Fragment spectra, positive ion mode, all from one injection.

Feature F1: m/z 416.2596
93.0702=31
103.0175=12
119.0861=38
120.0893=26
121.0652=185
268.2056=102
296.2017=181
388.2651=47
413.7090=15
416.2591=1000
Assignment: Precursor loses CO to 388.2651. Ranked ion formulas (unconfirmed): C28H34NO2+ (score 0.54, explains 77%). Under C28H34NO2+: peaks explained: 388.2651 C27H34NO+, 296.2017 C20H26NO+, 268.2056 C19H26N+, 121.0652 C8H9O+, 119.0861 C9H11+, 93.0702 C7H9+. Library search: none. Retention time: 6.9 min.

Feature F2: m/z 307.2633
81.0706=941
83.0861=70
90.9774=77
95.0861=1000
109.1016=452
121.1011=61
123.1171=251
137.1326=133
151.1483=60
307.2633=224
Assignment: Likely formula C20H34O2 ([M+H]+, ion C20H35O2+). Estimated probability 0.82. Retention time: 7.0 min.
Assigned peaks: 81.0706 = C6H9+ | 83.0861 = C6H11+ | 95.0861 = C7H11+ | 109.1016 = C8H13+ | 121.1011 = C9H13+ | 123.1171 = C9H15+ | 137.1326 = C10H17+ | 151.1483 = C11H19+ | 307.2633 = C20H35O2+ (precursor)

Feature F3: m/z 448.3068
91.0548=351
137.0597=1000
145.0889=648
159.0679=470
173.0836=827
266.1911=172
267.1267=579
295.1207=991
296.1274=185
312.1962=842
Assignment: Ion formula probably C26H42NO5+. Estimated probability 0.67. Retention time: 7.0 min.
Assigned peaks: 91.0548 = C7H7+ | 137.0597 = C8H9O2+ | 145.0889 = C10H11N+• | 159.0679 = C10H9NO+• | 173.0836 = C11H11NO+•

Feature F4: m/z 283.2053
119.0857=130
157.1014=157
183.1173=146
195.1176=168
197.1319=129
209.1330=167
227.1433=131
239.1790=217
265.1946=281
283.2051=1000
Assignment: Likely formula C20H30O3 ([M+H-2H2O]+, ion C20H27O+). Estimated probability 0.84. Retention time: 7.0 min.
Assigned peaks: 119.0857 = C9H11+ | 157.1014 = C12H13+ | 183.1173 = C14H15+ | 195.1176 = C15H15+ loss of C5H12O | 209.1330 = C16H17+ loss of C4H10O | 227.1433 = C16H19O+ loss of C4H8 | 283.2051 = C20H27O+ (precursor)
Ranked candidates for C20H30O3 [M+H-2H2O]+: CC1=CC(=O)C(O)C(C)=CC(CO)C(C)CC2C=C(C)C2CC1 (0.45) | none of these (0.55)

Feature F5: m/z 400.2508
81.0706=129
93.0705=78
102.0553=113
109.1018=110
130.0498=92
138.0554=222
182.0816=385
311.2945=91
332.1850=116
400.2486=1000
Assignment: Low-mass fragments fit 138.0554 C7H8NO2+, 130.0498 C5H8NO3+, 109.1018 C8H13+, 102.0553 C4H8NO2+, 93.0705 C7H9+, 81.0706 C6H9+. Ranked ion formulas (unconfirmed): C21H38NO4S+ (score 0.37, explains 65%). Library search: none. Retention time: 7.0 min.

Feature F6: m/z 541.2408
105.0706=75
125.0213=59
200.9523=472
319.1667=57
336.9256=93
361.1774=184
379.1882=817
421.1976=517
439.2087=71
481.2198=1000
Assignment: Ion formula probably C28H38NaO9+. Estimated probability 0.79. Retention time: 7.1 min.
Assigned peaks: 105.0706 = C8H9+ | 125.0213 = C4H6NaO3+ | 319.1667 = C20H24NaO2+ | 361.1774 = C22H26NaO3+ | 379.1882 = C22H28NaO4+ | 439.2087 = C24H32NaO6+ | 481.2198 = C26H34NaO7+ loss of C2H4O2

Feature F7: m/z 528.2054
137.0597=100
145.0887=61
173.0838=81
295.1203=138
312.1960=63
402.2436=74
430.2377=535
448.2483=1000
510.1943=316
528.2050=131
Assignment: Ion formula probably C28H34NO7S+. Estimated probability 0.74. Retention time: 7.1 min.
Assigned peaks: 137.0597 = C8H9O2+ | 295.1203 = C18H17NO3+• | 312.1960 = C20H26NO2+ | 402.2436 = C27H32NO2+ | 430.2377 = C28H32NO3+ loss of H2O4S | 448.2483 = C28H34NO4+ loss of SO3 | 510.1943 = C28H32NO6S+ loss of H2O | 528.2050 = C28H34NO7S+ (precursor)

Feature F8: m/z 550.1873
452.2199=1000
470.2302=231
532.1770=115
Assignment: Ion formula probably C28H33NNaO7S+. Another ion of the same compound would help confirm this. Estimated probability 0.72. Retention time: 7.1 min.
Assigned peaks: 452.2199 = C28H31NNaO3+ loss of H2O4S | 470.2302 = C28H33NNaO4+ loss of SO3 | 532.1770 = C28H31NNaO6S+ loss of H2O

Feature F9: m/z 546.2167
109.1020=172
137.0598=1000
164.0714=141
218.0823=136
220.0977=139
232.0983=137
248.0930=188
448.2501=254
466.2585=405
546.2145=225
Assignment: Ranked ion formulas (unconfirmed): C28H38NO6P2+ (score 0.54, explains 100%); C28H36NO8S+ (score 0.28, explains 96%). Top candidate: [M+H]+ of C28H37NO6P2. Under C28H38NO6P2+: peaks explained: 232.0983 C13H14NO3+, 220.0977 C12H14NO3+, 218.0823 C12H12NO3+, 164.0714 C9H10NO2+, 137.0598 C8H9O2+, 109.1020 C8H13+. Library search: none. Retention time: 7.5 min.

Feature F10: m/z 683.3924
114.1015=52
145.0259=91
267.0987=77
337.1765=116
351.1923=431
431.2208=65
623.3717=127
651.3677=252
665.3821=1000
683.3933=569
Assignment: Precursor loses H2O to 665.3821, CH4O to 651.3677, C2H4O2 to 623.3717. No confident formula. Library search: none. Retention time: 7.5 min.

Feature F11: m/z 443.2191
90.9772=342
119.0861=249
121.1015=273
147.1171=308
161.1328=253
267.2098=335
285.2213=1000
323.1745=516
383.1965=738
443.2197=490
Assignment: Likely formula C24H36O5 ([M+K]+, ion C24H36KO5+). Another ion of the same compound would help confirm this. Estimated probability 0.84. Retention time: 7.6 min.
Assigned peaks: 119.0861 = C9H11+ | 121.1015 = C9H13+ | 147.1171 = C11H15+ | 161.1328 = C12H17+ | 285.2213 = C20H29O+ | 443.2197 = C24H36KO5+ (precursor)

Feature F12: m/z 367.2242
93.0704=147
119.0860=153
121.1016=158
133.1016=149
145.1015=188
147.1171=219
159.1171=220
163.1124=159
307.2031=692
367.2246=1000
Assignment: Ion formula probably C22H32NaO3+. Estimated probability 0.80. Retention time: 7.6 min.
Assigned peaks: 93.0704 = C7H9+ | 119.0860 = C9H11+ | 121.1016 = C9H13+ | 133.1016 = C10H13+ | 145.1015 = C11H13+ | 147.1171 = C11H15+ | 159.1171 = C12H15+ | 163.1124 = C11H15O+ | 307.2031 = C20H28NaO+ loss of C2H4O2 | 367.2246 = C22H32NaO3+ (precursor)

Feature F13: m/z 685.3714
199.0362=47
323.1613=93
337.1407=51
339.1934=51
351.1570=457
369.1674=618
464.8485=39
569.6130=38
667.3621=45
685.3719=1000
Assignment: Ion formula probably C40H54NaO8+. Estimated probability 0.78. Retention time: 8.1 min.
Assigned peaks: 199.0362 = C10H8NaO3+ | 323.1613 = C19H24NaO3+ | 337.1407 = C19H22NaO4+ | 339.1934 = C20H28NaO3+ | 351.1570 = C20H24NaO4+ | 369.1674 = C20H26NaO5+ | 667.3621 = C40H52NaO7+ loss of H2O | 685.3719 = C40H54NaO8+ (precursor)

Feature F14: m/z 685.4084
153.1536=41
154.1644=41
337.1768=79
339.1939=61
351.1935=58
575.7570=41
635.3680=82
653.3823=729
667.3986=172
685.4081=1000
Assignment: Precursor loses H2O to 667.3986, CH4O to 653.3823. No confident formula. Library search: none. Retention time: 8.3 min.

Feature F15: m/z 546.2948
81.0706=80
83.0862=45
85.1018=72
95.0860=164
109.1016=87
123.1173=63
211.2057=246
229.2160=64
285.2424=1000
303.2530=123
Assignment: Tentatively the lipid SQMG 14:0 (C23H44O11S, [M+NH4]+). Estimated probability 0.67. Retention time: 8.7 min.
Assigned peaks: 81.0706 = C6H9+ | 83.0862 = C6H11+ | 85.1018 = C6H13+ | 95.0860 = C7H11+ | 109.1016 = C8H13+ | 123.1173 = C9H15+ | 211.2057 = C14H27O+ | 229.2160 = C14H29O2+ | 285.2424 = C17H33O3+ | 303.2530 = C17H35O4+

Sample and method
Sample origin: Stachytarpheta cayennensis
Instrument: Q Exactive
Method: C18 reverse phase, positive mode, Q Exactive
Extract: methanol-water (4:1)
Latitude and longitude as deposited: 21.64 N, 158.07 W
Material: plant
Project: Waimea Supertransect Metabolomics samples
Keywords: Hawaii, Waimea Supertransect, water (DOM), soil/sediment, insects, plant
